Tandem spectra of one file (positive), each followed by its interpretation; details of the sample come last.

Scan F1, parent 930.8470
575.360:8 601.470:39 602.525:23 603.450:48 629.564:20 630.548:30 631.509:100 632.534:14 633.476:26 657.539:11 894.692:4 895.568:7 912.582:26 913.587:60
Ion formula probably C59H112NO6+. Much of the strong signal is not assigned to this ion. It comes off at 26.2 min.

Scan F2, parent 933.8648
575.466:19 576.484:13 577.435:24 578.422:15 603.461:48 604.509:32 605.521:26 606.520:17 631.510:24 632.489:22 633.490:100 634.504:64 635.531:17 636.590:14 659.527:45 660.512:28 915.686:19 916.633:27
Ion formula probably C59H114NO6+. The selected precursor is its M+1 isotope peak. It comes off at 25.8 min.

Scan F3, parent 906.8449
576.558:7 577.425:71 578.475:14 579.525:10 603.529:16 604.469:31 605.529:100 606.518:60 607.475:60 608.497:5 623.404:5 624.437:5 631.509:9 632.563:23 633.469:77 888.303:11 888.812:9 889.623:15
Ion formula probably C57H112NO6+. Much of the strong signal is not assigned to this ion. It comes off at 26.1 min.

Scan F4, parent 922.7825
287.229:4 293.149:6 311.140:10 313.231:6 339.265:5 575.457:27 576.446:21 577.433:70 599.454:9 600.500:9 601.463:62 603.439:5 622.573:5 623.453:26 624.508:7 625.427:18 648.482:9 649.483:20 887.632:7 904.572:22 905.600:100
Ion formula probably C59H104NO6+. Much of the strong signal is not assigned to this ion. It comes off at 26.2 min.

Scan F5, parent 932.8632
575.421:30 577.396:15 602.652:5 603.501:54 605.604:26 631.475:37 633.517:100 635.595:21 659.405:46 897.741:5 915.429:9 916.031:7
Ion formula probably C59H114NO6+. Much of the strong signal is not assigned to this ion. It comes off at 26.1 min.

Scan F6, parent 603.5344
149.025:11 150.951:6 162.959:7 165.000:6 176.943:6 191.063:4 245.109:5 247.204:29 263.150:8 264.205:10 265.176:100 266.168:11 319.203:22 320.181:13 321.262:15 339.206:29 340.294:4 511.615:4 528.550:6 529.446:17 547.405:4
Ion formula probably C39H71O4+. A better scan would help confirm this. Much of the strong signal is not assigned to this ion. It comes off at 26.3 min.

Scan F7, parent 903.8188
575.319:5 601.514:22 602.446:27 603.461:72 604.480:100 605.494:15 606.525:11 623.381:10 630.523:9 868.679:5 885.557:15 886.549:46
Ion formula probably C57H108NO6+. The selected precursor is its M+1 isotope peak. It comes off at 26.0 min.

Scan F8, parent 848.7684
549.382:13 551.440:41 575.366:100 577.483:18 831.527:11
The ion is C53H102NO6+. A better scan would help confirm this. Much of the strong signal is not assigned to this ion. It comes off at 25.6 min.

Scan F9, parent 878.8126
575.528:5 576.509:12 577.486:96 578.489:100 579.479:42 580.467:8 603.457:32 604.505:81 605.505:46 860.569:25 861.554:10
Likely formula C55H104O6 ([M+NH4]+, ion C55H108NO6+). Much of the strong signal is not assigned to this ion. It comes off at 25.6 min.

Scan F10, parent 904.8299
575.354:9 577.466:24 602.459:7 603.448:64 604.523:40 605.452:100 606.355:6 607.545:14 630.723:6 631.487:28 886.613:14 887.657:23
Ion formula probably C57H108NO6+. The selected precursor is its M+2 isotope peak. It comes off at 25.8 min.

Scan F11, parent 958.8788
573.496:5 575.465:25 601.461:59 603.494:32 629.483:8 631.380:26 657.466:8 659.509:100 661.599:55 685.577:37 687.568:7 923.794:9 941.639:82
Ion formula probably C61H116NO6+. Much of the strong signal is not assigned to this ion. It comes off at 26.0 min.

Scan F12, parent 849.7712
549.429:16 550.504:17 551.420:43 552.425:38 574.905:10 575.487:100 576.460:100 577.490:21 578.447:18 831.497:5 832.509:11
Ion formula probably C53H102NO6+. The selected precursor is its M+1 isotope peak. It comes off at 25.8 min.

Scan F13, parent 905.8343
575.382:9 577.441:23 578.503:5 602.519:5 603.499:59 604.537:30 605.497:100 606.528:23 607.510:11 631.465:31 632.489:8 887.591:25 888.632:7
Ion formula probably C57H110NO6+. The selected precursor is its M+1 isotope peak. It comes off at 25.8 min.

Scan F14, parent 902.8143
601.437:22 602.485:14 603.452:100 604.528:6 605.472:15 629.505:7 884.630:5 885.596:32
The ion is C57H108NO6+. Much of the strong signal is not assigned to this ion. It comes off at 25.9 min.

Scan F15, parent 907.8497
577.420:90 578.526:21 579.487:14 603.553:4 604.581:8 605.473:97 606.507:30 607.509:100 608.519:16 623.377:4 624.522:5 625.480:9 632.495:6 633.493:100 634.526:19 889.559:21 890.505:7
Ion formula probably C57H112NO6+. The selected precursor is its M+1 isotope peak. It comes off at 26.1 min.

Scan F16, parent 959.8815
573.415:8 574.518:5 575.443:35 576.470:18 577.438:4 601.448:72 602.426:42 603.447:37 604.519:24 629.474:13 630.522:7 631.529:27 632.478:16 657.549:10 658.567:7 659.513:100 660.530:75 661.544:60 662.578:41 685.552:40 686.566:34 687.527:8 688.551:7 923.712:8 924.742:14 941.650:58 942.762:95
Ion formula probably C61H116NO6+. The selected precursor is its M+1 isotope peak. It comes off at 26.2 min.

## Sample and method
Organism: Mus musculus
Acquired on: LTQ-FT Thermo Scientific
Preparation in this study: Lipid droplets isolated from mouse liver, lipids extracted, diluted 1:50 for TG and 1:3 for phospholipids; reverse-phase C18 UHPLC (Hypersil GOLD) with positive ESI on LTQ-FT Ultra.
Genotype: wild type
Method: phospholipid positive mode LC-MS, FT-ICR
Treatment: fasted, normal chow diet
Material: hepatocyte lipid droplets
Title: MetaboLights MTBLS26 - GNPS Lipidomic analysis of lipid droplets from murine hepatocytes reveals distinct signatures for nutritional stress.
